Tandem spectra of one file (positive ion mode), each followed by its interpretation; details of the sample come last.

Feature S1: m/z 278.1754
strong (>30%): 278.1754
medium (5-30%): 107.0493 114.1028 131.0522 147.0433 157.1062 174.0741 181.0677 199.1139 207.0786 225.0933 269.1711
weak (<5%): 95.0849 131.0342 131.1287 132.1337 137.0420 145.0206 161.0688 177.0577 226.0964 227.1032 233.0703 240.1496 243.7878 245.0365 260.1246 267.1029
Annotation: Tentative composition C16H24NO3+. Eluted at 171 s.

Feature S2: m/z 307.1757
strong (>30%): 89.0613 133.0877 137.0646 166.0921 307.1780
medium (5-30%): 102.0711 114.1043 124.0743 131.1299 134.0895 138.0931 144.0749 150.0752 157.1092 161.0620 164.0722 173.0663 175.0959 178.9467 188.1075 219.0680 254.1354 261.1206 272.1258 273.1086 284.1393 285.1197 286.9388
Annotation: Unknown. Eluted at 178 s.

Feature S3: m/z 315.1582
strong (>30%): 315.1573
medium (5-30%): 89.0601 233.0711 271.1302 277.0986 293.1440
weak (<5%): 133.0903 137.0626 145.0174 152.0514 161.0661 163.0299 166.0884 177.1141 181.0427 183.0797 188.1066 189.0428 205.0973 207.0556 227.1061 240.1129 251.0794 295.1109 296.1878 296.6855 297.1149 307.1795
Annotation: Tentative composition C19H23O4+. This scan alone may not settle the call. Eluted at 178 s.

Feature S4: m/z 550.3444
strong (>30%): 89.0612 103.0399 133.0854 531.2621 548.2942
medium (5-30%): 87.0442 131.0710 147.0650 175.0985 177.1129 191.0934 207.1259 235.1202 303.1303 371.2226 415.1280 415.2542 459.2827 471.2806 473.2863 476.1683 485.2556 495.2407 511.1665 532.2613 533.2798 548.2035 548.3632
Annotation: Tentative composition C23H52NO13+. Eluted at 171 s.

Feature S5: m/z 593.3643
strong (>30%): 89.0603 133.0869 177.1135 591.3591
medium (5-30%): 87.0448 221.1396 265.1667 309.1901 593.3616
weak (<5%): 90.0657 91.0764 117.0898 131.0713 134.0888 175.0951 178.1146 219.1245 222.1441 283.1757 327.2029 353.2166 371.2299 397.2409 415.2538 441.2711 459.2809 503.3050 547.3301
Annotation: By mass alone: 89.0603 C4H9O2+, 87.0448 C4H7O2+. Often a marker: 89.0603 (polyethylene glycol unit); isomers are possible. Eluted at 178 s.

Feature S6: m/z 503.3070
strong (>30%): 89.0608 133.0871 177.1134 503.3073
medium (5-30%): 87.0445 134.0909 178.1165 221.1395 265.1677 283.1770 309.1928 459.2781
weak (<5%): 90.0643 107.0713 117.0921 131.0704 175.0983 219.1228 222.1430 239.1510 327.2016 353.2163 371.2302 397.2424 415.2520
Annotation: The ion is C22H47O12+. This scan alone may not settle the call. Eluted at 169 s.

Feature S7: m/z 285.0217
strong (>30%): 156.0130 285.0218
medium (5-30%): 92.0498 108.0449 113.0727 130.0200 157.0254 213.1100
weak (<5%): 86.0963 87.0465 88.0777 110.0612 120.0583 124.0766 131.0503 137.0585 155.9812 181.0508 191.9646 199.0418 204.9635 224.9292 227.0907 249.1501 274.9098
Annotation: The ion is C10H10ClN4O2S+. This scan alone may not settle the call. Eluted at 168 s.

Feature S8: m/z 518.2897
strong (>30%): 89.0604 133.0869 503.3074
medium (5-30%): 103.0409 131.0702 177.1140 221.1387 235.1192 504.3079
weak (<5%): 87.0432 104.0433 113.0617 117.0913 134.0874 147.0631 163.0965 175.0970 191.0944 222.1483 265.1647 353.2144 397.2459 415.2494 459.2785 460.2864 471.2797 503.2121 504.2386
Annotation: By mass alone: 131.0702 C6H11O3+, 89.0604 C4H9O2+. Often a marker: 89.0604 (polyethylene glycol unit); isomers are possible. Eluted at 171 s.

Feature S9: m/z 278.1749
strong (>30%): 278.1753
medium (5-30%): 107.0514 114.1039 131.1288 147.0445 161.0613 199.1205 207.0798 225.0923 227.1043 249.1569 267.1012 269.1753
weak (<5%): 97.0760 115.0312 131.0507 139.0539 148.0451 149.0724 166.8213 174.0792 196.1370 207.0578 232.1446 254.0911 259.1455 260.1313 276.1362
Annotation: Likely formula C16H23NO3 ([M+H]+, ion C16H24NO3+). Eluted at 172 s.

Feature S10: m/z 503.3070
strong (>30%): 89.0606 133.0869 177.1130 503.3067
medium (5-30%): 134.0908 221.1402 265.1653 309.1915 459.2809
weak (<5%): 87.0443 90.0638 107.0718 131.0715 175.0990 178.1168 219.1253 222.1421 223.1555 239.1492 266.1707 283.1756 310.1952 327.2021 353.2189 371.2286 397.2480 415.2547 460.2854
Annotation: The ion is C22H47O12+. This scan alone may not settle the call. Eluted at 168 s.

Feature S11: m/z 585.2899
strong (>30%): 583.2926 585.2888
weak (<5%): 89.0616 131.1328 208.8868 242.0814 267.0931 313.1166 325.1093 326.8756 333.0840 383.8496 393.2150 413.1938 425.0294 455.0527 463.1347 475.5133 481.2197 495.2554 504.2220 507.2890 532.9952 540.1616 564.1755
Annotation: Tentative composition C24H50KO13+. This scan alone may not settle the call. Eluted at 173 s.

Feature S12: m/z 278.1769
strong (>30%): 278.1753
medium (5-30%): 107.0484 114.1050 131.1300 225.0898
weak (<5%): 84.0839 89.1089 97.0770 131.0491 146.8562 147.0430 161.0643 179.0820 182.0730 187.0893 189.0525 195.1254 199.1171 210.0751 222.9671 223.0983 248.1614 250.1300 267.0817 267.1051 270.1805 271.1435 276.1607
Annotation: Tentative composition C16H24NO3+. This scan alone may not settle the call. Eluted at 175 s.

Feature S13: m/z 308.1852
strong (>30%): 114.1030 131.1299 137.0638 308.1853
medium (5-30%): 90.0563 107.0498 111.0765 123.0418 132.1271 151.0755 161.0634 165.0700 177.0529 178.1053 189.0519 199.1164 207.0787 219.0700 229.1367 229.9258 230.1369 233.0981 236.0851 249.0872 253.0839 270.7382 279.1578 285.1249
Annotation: Tentative composition C17H26NO4+. Much of the strong signal is not assigned to this ion. Eluted at 171 s.

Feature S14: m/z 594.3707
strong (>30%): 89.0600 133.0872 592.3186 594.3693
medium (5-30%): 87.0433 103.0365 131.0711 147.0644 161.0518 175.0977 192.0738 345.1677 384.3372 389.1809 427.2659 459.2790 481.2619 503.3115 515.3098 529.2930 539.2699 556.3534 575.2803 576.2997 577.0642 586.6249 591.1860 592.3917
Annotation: Tentative composition C25H56NO14+. This scan alone may not settle the call. Eluted at 175 s.

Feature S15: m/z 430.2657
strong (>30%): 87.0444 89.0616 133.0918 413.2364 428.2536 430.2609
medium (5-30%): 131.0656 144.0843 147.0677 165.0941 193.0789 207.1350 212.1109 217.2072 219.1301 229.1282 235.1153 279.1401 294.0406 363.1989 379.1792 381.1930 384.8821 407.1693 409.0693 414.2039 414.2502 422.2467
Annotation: The ion is C18H40NO10+. This scan alone may not settle the call. Much of the strong signal is not assigned to this ion. Eluted at 176 s.

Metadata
Organism: Homo sapiens
Acquired on: maXis
Preparation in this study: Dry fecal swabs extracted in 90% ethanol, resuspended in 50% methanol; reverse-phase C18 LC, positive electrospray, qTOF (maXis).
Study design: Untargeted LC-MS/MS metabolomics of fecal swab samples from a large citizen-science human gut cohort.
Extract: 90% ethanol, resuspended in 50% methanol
Material: feces
Project: AmericanGut3K dataset
Repository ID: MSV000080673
